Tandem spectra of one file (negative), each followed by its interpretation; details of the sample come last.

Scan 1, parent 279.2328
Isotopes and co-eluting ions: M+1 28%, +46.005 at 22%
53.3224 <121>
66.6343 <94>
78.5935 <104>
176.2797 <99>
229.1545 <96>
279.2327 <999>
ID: Ion formula C18H31O2-; adduct and structure open. This scan alone may not settle the call. Retention time: 29.4 min. CE 30.

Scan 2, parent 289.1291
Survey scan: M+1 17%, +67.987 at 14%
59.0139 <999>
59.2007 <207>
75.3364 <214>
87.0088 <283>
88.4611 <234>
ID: Ion formula C13H21O7-; adduct and structure open. Confidence 0.93. Retention time: 29.4 min. CE 30.
Annotated peaks: 87.0088 = C3H3O3-; 59.0139 = C2H3O2-

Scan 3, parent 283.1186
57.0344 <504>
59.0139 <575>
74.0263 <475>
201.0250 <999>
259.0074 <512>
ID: Ion formula C14H19O6-; adduct and structure open. This scan alone may not settle the call. The spectrum may be mixed. Retention time: 29.4 min. CE 30.

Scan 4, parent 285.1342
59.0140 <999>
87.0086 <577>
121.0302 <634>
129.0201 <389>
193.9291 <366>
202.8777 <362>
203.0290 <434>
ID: Ion formula C14H21O6-; adduct and structure open. This scan alone may not settle the call. Confidence 0.97. The spectrum may be mixed. Retention time: 29.4 min. CE 30.
Annotated peaks: 129.0201 = C5H5O4-; 121.0302 = C7H5O2-; 87.0086 = C3H3O3-; 59.0140 = C2H3O2-

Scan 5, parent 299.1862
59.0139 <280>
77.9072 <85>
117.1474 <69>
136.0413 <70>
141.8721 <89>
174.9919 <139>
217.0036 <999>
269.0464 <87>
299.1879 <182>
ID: Best ion formula, uncertain: C16H27O5-. This ion alone may not settle the call. Much of the strong signal is not assigned to this ion. The spectrum may be mixed. Retention time: 29.4 min. CE 30.

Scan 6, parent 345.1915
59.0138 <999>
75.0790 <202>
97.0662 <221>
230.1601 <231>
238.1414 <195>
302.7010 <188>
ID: Best ion formula, uncertain: C17H29O7-. Confidence 0.65. The spectrum may be mixed. Retention time: 29.4 min. CE 30.
Annotated peaks: 97.0662 = C6H9O-; 59.0138 = C2H3O2-

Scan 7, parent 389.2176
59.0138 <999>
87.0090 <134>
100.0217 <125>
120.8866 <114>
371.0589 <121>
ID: Best ion formula, uncertain: C19H33O8-. Confidence 0.85. The spectrum may be mixed. Retention time: 29.4 min. CE 30.
Annotated peaks: 87.0090 = C3H3O3-; 59.0138 = C2H3O2-

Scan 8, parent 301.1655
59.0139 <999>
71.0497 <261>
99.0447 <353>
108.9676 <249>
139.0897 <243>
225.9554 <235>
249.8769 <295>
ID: Best ion formula, uncertain: C15H25O6-. Confidence 0.85. The spectrum may be mixed. Retention time: 29.4 min. CE 30.
Annotated peaks: 99.0447 = C5H7O2-; 71.0497 = C4H7O-; 59.0139 = C2H3O2-

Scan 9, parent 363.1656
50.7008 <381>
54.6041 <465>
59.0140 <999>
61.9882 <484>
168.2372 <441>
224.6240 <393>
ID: Best ion formula, uncertain: C16H27O9-. This scan alone may not settle the call. Much of the strong signal is not assigned to this ion. The spectrum may be mixed. Retention time: 29.4 min. CE 30.

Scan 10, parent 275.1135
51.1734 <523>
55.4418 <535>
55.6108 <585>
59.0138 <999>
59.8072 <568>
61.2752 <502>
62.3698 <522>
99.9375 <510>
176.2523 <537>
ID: Ion formula C12H19O7-; adduct and structure open. This scan alone may not settle the call. Much of the strong signal is not assigned to this ion. The spectrum may be mixed. Retention time: 29.4 min. CE 30.

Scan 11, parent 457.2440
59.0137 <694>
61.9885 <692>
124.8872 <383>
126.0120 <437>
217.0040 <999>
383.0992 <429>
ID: Best ion formula, uncertain: C23H37O9-. This ion alone may not settle the call. Much of the strong signal is not assigned to this ion. The spectrum may be mixed. Retention time: 29.4 min. CE 30.

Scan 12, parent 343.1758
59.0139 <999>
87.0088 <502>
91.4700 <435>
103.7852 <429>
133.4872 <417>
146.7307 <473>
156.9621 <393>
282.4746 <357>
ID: Ion formula C17H27O7-; adduct and structure open. Much of the strong signal is not assigned to this ion. The spectrum may be mixed. Retention time: 29.4 min. CE 30.

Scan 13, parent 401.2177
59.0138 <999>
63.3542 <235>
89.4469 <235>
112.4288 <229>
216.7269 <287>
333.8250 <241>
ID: Ion formula C20H33O8-; adduct and structure open. This scan alone may not settle the call. Much of the strong signal is not assigned to this ion. The spectrum may be mixed. Retention time: 29.4 min. CE 30.

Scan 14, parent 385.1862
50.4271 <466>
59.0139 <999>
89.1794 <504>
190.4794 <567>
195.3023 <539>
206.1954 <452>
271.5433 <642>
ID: Best ion formula, uncertain: C19H29O8-. This scan alone may not settle the call. Much of the strong signal is not assigned to this ion. The spectrum may be mixed. Retention time: 29.4 min. CE 30.

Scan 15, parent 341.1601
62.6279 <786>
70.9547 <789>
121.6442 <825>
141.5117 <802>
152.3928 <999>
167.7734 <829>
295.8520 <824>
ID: Best ion formula, uncertain: C17H25O7-. This scan alone may not settle the call. Much of the strong signal is not assigned to this ion. The spectrum may be mixed. Retention time: 29.5 min. CE 30.

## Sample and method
Species: Caenorhabditis elegans
MS platform: Thermo Orbitrap ID-X Tribrid
Preparation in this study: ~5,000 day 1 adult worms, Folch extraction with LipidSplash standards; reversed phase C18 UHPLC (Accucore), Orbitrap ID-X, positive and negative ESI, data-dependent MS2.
Sample metadata: medium: NGM plates with OP50, 51 mM NaCl; material: whole worms (day 1 adults); method: negative mode lipidomics, C18; time: day 1 adult; genotype: osm-8(dr170) ptr-23(dr180) double mutant
Data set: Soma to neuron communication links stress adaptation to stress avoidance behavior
